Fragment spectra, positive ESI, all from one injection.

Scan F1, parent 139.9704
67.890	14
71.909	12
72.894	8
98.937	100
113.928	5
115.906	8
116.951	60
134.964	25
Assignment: Reads as inorganic or metal-containing ion. (p = 0.80). Retention time: 578 s.

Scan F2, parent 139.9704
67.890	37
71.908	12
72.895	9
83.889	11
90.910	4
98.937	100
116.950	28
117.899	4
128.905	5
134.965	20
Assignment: Reads as inorganic or metal-containing ion. (p = 0.80). Retention time: 582 s.

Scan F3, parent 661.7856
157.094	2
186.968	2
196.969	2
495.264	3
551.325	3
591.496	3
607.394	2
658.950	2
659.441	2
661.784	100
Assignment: Reads as inorganic or metal-containing ion. This scan alone may not settle the call. (p = 0.78). Retention time: 535 s.

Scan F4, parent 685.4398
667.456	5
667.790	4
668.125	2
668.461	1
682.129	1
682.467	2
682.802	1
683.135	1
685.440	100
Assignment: Best ion formula, uncertain: C42H63NaO4P+. Another ion of the same compound would help confirm this. Retention time: 494 s.

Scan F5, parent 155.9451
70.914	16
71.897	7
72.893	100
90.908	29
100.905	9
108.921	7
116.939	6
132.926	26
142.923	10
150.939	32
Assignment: Reads as inorganic or metal-containing ion. (p = 0.80). Retention time: 570 s.

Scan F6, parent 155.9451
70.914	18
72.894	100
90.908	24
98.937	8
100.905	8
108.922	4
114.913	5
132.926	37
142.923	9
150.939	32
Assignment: Reads as inorganic or metal-containing ion. (p = 0.80). Retention time: 577 s.

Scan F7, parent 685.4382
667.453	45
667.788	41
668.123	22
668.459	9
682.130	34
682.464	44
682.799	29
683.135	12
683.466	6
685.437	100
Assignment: Best ion formula, uncertain: C42H63NaO4P+. Another ion of the same compound would help confirm this. Much of the strong signal is not assigned to this ion. Retention time: 489 s.

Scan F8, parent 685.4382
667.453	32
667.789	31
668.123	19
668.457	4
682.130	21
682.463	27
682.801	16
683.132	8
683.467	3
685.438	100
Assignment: Best ion formula, uncertain: C42H63NaO4P+. Another ion of the same compound would help confirm this. Much of the strong signal is not assigned to this ion. Retention time: 490 s.

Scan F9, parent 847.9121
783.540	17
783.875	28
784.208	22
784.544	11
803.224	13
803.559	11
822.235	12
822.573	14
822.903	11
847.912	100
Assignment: Unassigned. Retention time: 483 s.

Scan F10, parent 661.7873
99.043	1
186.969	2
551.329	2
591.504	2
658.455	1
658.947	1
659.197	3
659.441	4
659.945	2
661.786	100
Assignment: Reads as inorganic or metal-containing ion. This scan alone may not settle the call. (p = 0.78). Retention time: 538 s.

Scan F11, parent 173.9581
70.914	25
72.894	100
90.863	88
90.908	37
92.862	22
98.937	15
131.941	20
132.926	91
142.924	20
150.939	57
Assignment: Reads as inorganic or metal-containing ion. (p = 0.80). Retention time: 575 s.

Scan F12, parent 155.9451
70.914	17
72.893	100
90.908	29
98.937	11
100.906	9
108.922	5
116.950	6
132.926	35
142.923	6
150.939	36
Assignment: Reads as inorganic or metal-containing ion. (p = 0.80). Retention time: 583 s.

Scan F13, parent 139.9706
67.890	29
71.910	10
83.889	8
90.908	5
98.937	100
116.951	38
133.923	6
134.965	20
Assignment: Reads as inorganic or metal-containing ion. (p = 0.80). Retention time: 579 s.

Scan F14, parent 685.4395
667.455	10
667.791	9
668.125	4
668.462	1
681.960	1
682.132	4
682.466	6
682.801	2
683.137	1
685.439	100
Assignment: Best ion formula, uncertain: C42H63NaO4P+. Another ion of the same compound would help confirm this. Retention time: 493 s.

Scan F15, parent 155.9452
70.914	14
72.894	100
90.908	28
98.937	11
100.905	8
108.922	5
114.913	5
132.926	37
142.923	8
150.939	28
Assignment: Reads as inorganic or metal-containing ion. (p = 0.80). Retention time: 580 s.

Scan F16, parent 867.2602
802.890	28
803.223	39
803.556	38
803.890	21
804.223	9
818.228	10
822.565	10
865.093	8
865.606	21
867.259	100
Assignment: Unassigned. Retention time: 501 s.

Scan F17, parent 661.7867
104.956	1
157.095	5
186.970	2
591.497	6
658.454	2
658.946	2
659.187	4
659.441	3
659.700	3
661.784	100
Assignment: Reads as inorganic or metal-containing ion. This scan alone may not settle the call. (p = 0.78). Retention time: 540 s.

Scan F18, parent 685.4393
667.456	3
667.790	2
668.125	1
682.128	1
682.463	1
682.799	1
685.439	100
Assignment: Best ion formula, uncertain: C42H63NaO4P+. Another ion of the same compound would help confirm this. Retention time: 496 s.

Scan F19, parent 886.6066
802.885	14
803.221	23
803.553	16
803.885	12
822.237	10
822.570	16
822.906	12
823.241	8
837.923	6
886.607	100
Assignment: Not annotated. Retention time: 512 s.

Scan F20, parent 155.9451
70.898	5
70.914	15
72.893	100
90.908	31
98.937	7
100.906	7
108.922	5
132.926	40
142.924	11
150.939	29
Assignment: Reads as inorganic or metal-containing ion. (p = 0.80). Retention time: 574 s.

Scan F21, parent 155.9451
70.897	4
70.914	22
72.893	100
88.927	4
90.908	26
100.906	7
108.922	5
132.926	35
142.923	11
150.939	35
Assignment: Reads as inorganic or metal-containing ion. (p = 0.80). Retention time: 572 s.

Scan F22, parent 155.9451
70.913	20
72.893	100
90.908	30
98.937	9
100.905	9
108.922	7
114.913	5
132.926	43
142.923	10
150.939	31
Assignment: Reads as inorganic or metal-containing ion. (p = 0.80). Retention time: 578 s.

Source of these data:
Source: Paenibacillus
Instrument: impact HD
Medium: BHI
Time: 96 h
Material: bacterial culture extract
Treatment: no additive
Project: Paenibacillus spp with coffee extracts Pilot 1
